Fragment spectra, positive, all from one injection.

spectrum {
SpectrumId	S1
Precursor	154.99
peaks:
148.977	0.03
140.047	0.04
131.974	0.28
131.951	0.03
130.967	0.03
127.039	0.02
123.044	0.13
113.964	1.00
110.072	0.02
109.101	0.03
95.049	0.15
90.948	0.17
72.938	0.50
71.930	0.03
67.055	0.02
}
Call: Reads as inorganic or metal-containing ion. Confidence 0.80. Elutes at 119 s.

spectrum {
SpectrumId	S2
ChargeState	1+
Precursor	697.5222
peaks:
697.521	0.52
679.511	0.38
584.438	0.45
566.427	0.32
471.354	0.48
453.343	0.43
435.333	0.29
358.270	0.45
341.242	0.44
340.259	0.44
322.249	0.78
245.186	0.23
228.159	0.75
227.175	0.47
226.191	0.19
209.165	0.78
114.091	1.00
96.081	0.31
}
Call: Small ions: 114.091 C6H12NO+, 96.081 C6H10N+. Elutes at 120 s.

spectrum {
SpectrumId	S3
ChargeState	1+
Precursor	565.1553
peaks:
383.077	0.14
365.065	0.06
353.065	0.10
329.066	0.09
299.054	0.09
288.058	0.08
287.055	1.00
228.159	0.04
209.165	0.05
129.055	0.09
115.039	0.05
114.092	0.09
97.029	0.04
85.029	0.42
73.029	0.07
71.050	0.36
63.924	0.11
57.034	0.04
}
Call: Small ions: 129.055 C6H9O3+, 114.092 C6H12NO+, 85.029 C4H5O2+, 73.029 C3H5O2+, 71.050 C4H7O+. Elutes at 130 s.

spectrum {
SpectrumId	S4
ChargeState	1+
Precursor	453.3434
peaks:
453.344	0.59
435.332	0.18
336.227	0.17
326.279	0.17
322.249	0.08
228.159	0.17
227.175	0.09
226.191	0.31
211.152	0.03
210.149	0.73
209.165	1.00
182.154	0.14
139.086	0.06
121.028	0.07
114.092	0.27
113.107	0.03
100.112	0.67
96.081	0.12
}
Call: Small ions: 139.086 C7H11N2O+, 114.092 C6H12NO+, 100.112 C6H14N+, 96.081 C6H10N+. Elutes at 122 s.

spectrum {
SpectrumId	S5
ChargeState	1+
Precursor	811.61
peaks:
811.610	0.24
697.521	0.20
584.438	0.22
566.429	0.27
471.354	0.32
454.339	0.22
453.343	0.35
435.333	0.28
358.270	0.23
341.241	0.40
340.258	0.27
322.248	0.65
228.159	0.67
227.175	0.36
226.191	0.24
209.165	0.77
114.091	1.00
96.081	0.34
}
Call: Ion formula probably C42H80N7O8+. What was isolated is the M+1 isotope of that ion. Confidence 0.73. Elutes at 129 s.

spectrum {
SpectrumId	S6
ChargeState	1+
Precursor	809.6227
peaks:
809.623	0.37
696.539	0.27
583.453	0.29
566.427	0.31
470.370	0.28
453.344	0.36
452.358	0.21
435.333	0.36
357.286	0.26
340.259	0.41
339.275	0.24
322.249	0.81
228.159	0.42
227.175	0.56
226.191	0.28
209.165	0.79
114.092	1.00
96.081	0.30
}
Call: Small ions: 114.092 C6H12NO+, 96.081 C6H10N+. Elutes at 116 s.

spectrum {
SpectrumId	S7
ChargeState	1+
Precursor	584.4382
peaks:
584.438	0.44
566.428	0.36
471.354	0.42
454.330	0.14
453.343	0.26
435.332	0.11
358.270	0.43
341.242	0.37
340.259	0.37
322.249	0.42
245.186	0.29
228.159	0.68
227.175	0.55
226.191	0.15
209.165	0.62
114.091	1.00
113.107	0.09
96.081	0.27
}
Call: Small ions: 114.091 C6H12NO+, 113.107 C6H13N2+, 96.081 C6H10N+. Elutes at 111 s.

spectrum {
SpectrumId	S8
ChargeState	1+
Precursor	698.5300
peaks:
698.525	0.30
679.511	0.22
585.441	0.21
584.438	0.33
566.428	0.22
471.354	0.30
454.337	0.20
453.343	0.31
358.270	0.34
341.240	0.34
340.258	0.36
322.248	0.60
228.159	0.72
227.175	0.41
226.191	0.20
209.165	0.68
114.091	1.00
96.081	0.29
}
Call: Small ions: 114.091 C6H12NO+, 96.081 C6H10N+. Elutes at 120 s.

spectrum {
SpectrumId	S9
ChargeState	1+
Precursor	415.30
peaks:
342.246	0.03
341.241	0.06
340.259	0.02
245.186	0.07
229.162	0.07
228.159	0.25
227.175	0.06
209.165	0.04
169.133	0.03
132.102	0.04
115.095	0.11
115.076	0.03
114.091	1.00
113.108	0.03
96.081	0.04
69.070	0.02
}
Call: Ion formula probably C21H40N3O5+. What was isolated is the M+1 isotope of that ion. Confidence 0.73. Elutes at 128 s.

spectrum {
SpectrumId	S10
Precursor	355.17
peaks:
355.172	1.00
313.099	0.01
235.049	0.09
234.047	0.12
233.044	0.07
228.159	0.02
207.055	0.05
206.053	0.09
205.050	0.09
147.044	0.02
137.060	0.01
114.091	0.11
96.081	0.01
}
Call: Small ions: 137.060 C8H9O2+, 114.091 C6H12NO+, 96.081 C6H10N+. Elutes at 126 s.

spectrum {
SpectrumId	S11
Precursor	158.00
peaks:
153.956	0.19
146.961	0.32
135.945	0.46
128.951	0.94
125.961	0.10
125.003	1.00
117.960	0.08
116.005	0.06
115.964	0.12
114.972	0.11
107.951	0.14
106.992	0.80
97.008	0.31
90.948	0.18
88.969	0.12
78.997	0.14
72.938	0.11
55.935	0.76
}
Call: Reads as inorganic or metal-containing ion. Confidence 0.80. Elutes at 120 s.

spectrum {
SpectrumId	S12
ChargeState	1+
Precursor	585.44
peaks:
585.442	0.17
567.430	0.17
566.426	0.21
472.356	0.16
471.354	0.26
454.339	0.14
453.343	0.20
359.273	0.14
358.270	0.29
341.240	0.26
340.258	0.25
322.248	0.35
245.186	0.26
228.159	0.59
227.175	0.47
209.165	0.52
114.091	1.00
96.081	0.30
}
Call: [M+H]+ of C30H57N5O6; best candidate, uncertain: NCCCCCC(=O)NCCCCCC(=O)NCCCCCC(=O)NCCCCCC(=O)NCCCCCC(=O)O. What was isolated is the M+1 isotope of that ion. Confidence 0.60. Elutes at 112 s.

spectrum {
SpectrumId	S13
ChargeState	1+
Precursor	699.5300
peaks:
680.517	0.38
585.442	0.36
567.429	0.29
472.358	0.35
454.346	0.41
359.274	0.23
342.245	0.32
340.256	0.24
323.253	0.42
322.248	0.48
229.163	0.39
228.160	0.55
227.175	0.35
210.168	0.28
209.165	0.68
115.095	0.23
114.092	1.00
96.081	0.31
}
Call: Ion formula probably C36H69N6O7+. What was isolated is the M+2 isotope of that ion. Confidence 0.61. Elutes at 121 s.

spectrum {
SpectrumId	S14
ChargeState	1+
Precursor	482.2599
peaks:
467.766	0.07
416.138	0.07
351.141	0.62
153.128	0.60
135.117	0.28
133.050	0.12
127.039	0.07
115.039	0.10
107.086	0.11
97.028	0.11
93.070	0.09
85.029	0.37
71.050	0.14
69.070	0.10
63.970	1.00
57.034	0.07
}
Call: Small ions: 153.128 C10H17O+, 133.050 C5H9O4+, 127.039 C6H7O3+, 115.039 C5H7O3+, 107.086 C8H11+, 97.028 C5H5O2+, 93.070 C7H9+, 85.029 C4H5O2+, 71.050 C4H7O+, 69.070 C5H9+. Elutes at 116 s.

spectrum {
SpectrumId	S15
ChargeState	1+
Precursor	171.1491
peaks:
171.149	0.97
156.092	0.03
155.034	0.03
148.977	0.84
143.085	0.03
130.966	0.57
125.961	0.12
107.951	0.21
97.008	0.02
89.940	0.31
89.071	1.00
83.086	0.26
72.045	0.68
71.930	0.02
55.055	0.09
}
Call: Small ions: 89.071 C3H9N2O+, 83.086 C6H11+, 72.045 C3H6NO+, 55.055 C4H7+. Elutes at 122 s.

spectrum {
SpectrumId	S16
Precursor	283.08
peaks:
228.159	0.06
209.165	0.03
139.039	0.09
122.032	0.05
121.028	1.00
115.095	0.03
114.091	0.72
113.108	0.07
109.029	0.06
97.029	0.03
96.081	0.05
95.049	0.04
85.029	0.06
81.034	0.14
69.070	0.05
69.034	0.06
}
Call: Small ions: 139.039 C7H7O3+, 109.029 C6H5O2+, 85.029 C4H5O2+, 81.034 C5H5O+, 69.070 C5H9+, 69.034 C4H5O+. Elutes at 113 s.

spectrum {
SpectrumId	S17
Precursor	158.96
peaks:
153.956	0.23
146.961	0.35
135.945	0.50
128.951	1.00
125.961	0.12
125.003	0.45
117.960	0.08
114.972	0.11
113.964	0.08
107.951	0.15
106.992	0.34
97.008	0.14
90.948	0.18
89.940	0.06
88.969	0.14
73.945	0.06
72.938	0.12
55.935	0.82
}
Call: Reads as inorganic or metal-containing ion. Confidence 0.80. Elutes at 113 s.

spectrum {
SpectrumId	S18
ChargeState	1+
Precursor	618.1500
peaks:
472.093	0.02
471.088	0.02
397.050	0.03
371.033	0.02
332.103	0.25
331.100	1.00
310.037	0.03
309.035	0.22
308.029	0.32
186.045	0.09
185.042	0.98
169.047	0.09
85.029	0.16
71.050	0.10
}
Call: [M+Na]+ of C27H30O15; probably kaempferol-3-O-rutinoside, CC1OC(OCC2OC(Oc3c(-c4ccc(O)cc4)oc4cc(O)cc(O)c4c3=O)C(O)C(O)C2O)C(O)C(O)C1O or a near isomer. Class: Flavonoids. What was isolated is the M+1 isotope of that ion. Confidence 0.78. Elutes at 115 s.

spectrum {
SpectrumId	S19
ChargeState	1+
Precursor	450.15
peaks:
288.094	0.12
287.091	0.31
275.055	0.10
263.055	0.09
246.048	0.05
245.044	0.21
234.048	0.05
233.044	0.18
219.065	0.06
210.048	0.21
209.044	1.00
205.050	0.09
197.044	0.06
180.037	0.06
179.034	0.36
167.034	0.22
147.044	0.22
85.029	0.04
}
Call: Unknown. Elutes at 124 s.

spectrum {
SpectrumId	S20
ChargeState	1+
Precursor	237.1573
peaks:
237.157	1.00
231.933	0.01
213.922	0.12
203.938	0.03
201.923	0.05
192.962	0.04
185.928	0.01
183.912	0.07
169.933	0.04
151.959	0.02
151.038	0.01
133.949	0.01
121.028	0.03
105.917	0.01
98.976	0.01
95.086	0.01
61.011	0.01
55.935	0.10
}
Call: Reads as inorganic or metal-containing ion. Confidence 0.80. Elutes at 112 s.

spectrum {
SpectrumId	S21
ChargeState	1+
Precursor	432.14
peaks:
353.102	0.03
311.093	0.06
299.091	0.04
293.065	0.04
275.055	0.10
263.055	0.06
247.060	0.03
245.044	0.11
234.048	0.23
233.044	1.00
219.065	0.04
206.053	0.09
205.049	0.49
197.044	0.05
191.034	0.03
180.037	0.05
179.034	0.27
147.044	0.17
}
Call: No annotation. Elutes at 123 s.

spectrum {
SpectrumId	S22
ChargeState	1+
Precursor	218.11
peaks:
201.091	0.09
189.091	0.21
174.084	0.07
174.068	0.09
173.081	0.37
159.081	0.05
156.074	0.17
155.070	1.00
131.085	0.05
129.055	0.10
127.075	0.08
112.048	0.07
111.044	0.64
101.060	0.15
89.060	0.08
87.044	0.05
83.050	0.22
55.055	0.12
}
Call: [M+H]+ of C10H16O5; best candidate, uncertain: Lactone G (AA-DEG), O=C1CCCCC(=O)OCCOCCO1. What was isolated is the M+1 isotope of that ion. Confidence 0.58. Elutes at 128 s.

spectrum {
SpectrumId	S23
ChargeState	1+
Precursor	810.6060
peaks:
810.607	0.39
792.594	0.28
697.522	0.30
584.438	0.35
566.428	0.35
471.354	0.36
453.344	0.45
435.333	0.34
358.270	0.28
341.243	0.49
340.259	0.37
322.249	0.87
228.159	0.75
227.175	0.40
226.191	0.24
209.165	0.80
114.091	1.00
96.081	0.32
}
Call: Small ions: 114.091 C6H12NO+, 96.081 C6H10N+. Elutes at 128 s.

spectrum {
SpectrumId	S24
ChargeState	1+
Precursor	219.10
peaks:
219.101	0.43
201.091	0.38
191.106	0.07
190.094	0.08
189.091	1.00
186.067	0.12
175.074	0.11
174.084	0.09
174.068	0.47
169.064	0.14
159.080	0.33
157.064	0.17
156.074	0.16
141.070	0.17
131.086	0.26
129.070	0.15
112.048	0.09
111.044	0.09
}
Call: Small ions: 141.070 C11H9+, 131.086 C10H11+, 129.070 C10H9+, 111.044 C6H7O2+. Elutes at 129 s.

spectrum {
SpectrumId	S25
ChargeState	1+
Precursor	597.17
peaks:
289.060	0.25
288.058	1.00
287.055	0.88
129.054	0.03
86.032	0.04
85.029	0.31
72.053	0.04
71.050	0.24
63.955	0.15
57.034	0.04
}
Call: Small ions: 85.029 C4H5O2+, 71.050 C4H7O+. Elutes at 115 s.

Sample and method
Organism or sample type: Euphorbiaceae
Acquired on: Q-Exactive Plus
Preparation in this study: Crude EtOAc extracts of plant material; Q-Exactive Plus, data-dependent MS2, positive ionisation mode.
Sample metadata: extract: ethyl acetate; method: Q-Exactive Plus, ddMS2, positive mode; setting: New Caledonia; material: plant crude extract
Data set: New Caledonian Euphorbiaceae part1
